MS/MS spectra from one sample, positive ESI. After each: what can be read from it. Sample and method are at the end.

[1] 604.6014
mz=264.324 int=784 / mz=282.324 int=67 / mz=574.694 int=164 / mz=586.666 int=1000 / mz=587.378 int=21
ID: Best ion formula, uncertain: C40H78NO2+. A better scan would help confirm this. Some main peaks are unassigned, so the spectrum may be mixed. RT 24.5 min.

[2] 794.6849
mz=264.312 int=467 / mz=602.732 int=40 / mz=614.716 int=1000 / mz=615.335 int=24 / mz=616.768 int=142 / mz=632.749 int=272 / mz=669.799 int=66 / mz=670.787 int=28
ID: Ion formula C48H92NO7+; adduct and structure open. A better scan would help confirm this. Some main peaks are unassigned, so the spectrum may be mixed. RT 24.6 min.

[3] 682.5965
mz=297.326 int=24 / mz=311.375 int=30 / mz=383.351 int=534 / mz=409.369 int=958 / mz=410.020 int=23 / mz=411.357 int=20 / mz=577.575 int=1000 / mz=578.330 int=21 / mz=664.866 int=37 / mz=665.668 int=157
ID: Ion formula C41H80NO6+; adduct and structure open. A better scan would help confirm this. RT 24.8 min.

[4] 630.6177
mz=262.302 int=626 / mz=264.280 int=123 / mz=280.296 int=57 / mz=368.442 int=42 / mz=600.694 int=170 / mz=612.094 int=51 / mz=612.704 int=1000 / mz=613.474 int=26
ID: Ion formula C42H80NO2+; adduct and structure open. A better scan would help confirm this. Some main peaks are unassigned, so the spectrum may be mixed. RT 24.6 min.

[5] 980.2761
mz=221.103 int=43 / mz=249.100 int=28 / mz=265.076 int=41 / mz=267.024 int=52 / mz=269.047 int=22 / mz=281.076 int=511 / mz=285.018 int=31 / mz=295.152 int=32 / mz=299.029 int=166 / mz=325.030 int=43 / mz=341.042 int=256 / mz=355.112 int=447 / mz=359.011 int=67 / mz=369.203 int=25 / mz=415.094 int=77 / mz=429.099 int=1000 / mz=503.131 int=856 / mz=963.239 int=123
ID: Likely siloxane background ion. A better scan would help confirm this. RT 24.7 min.

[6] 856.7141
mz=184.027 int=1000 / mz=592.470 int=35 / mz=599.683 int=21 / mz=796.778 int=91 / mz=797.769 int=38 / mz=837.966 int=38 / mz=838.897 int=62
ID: Ion formula C50H99NO7P+; adduct and structure open. A better scan would help confirm this. RT 24.8 min.

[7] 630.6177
mz=250.253 int=128 C17H32N+ / mz=252.269 int=32 / mz=262.253 int=1000 C18H32N+ / mz=263.256 int=45 / mz=264.268 int=231 C18H34N+ / mz=280.263 int=213 C18H34NO+ / mz=282.279 int=52 C18H36NO+ / mz=368.389 int=27 / mz=612.609 int=28 / mz=630.619 int=21 C42H80NO2+ precursor
ID: A weak lead: Cer 42:2;O2, C42H81NO3, [M+H-H2O]+. RT 24.6 min.

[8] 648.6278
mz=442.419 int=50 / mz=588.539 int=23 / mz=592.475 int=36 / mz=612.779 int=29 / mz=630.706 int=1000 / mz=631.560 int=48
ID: Ion formula C42H82NO3+; adduct and structure open. A better scan would help confirm this. Some main peaks are unassigned, so the spectrum may be mixed. RT 24.6 min.

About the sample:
MS platform: LTQ Velos ETD
Method: LC-MS/MS lipidomics, positive mode
Run type: pooled QC
Project: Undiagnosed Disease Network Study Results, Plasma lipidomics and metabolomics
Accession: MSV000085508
